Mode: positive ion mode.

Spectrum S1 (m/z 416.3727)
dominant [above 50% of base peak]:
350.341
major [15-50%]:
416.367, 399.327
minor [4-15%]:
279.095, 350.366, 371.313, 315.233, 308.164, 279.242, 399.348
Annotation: Ranked ion formulas (unconfirmed): C24H50NO4+ (score 0.41, explains 40%). Observed at 255 s.

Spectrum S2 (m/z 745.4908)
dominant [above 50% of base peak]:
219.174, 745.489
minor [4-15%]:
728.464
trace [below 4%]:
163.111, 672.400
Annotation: [M+NH4]+ of C44H61N3O6; best candidate, uncertain: CC(C)(C)c1cc(Cn2c(=O)n(Cc3cc(C(C)(C)C)c(O)c(C(C)(C)C)c3)c(=O)n(Cc3cc(C(C)(C)C)c(O)c(C(C)(C)C)c3)c2=O)ccc1O. Likely class: Benzene and substituted derivatives. Estimated probability 0.67. Observed at 256 s.
Annotated peaks: 219.174 = C15H23O+; 728.464 = C44H62N3O6+; 745.489 = precursor
Candidates for C44H61N3O6 [M+NH4]+, with the chance of each: CC(C)(C)c1cc(Cn2c(=O)n(Cc3cc(C(C)(C)C)c(O)c(C(C)(C)C)c3)c(=O)n(Cc3cc(C(C)(C)C)c(O)c(C(C)(C)C)c3)c2=O)ccc1O: 0.67; something else: 0.33

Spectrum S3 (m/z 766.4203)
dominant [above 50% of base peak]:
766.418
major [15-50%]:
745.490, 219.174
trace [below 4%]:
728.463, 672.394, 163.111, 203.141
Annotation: Best ion formula, uncertain: C44H61KN3O6+. Another ion of the same compound would help confirm this. Observed at 256 s.

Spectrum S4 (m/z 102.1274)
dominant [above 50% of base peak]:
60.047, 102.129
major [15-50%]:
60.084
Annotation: Best ion formula, uncertain: C6H16N+. Observed at 270 s.

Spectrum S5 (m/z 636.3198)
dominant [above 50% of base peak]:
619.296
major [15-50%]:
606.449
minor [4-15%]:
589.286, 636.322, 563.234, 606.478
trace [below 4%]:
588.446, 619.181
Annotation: Ranked ion formulas (unconfirmed): C29H50NO14+ (score 0.16, explains 54%). Observed at 261 s.

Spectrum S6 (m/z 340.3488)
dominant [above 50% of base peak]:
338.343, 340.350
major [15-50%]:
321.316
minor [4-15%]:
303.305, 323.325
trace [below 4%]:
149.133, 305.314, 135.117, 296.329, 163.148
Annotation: Best ion formula, uncertain: C22H44NO+. The selected precursor is its M+2 isotope peak. Estimated probability 0.79. Observed at 270 s.

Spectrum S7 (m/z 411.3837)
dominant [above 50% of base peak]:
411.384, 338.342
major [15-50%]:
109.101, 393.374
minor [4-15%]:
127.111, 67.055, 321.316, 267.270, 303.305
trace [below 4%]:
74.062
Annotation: Composition C26H51O3+; not identified further. Likely class: Fatty Acyls. A better scan would help confirm this. Estimated probability 0.96. Observed at 277 s.
Annotated peaks: 67.055 = C5H7+; 109.101 = C8H13+; 127.111 = C8H15O+; 267.270 = C18H35O+; 321.316 = C22H41O+; 393.374 = C26H49O2+; 411.384 = precursor

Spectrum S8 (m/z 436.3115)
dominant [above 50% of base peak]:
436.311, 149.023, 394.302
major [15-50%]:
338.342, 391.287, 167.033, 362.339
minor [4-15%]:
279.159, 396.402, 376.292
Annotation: Precursor loses C2H2O to 394.302, CH3NO to 391.287. Ranked ion formulas (unconfirmed): C22H46NO5S+ (score 0.38, explains 54%). Observed at 273 s.

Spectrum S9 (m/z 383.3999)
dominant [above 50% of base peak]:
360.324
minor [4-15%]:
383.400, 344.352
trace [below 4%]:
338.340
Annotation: Composition C24H51N2O+; not identified further. A better scan would help confirm this. Much of the strong signal is not assigned to this ion. Observed at 271 s.

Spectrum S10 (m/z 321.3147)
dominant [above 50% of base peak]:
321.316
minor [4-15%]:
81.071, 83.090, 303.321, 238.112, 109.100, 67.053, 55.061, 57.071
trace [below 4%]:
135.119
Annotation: Best ion formula, uncertain: C22H41O+. Another ion of the same compound would help confirm this. Observed at 270 s.

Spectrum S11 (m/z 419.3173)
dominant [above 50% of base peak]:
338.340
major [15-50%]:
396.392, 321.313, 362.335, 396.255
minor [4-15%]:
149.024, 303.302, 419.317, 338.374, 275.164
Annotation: Best ion formula, uncertain: C26H43O4+. Much of the strong signal is not assigned to this ion. Observed at 273 s.

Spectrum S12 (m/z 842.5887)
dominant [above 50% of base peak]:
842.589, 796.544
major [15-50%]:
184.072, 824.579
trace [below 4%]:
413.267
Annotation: Tentatively the lipid PC 38:4;O2 (C46H84NO10P, [M+H]+). Estimated probability 0.61. Observed at 274 s.
Annotated peaks: 184.072 = C5H15NO4P+; 796.544 = C44H79NO9P+; 824.579 = C46H83NO9P+; 842.589 = precursor

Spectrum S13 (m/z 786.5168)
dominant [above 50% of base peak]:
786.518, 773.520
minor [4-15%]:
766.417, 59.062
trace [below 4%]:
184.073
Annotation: Best ion formula, uncertain: C46H68N5O6+. Another ion of the same compound would help confirm this. Much of the strong signal is not assigned to this ion. Observed at 257 s.

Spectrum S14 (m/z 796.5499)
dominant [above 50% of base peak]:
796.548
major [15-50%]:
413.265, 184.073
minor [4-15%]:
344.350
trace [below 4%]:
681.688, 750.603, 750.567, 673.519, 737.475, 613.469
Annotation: Best ion formula, uncertain: C44H79NO9P+. Estimated probability 0.52. Observed at 274 s.
Annotated peaks: 184.073 = C5H15NO4P+; 344.350 = C21H46NO2+; 796.548 = precursor

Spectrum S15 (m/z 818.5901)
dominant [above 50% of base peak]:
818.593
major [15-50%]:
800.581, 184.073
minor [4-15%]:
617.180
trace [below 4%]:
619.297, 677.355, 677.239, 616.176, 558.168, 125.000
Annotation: Ion C44H85NO10P+, likely [M+H]+ of C44H84NO10P; structure open. Likely class: Glycerophospholipids. A better scan would help confirm this. Estimated probability 0.71. Observed at 262 s.
Annotated peaks: 184.073 = C5H15NO4P+; 800.581 = C44H83NO9P+; 818.593 = precursor

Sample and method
Run type: pooled QC
Dataset: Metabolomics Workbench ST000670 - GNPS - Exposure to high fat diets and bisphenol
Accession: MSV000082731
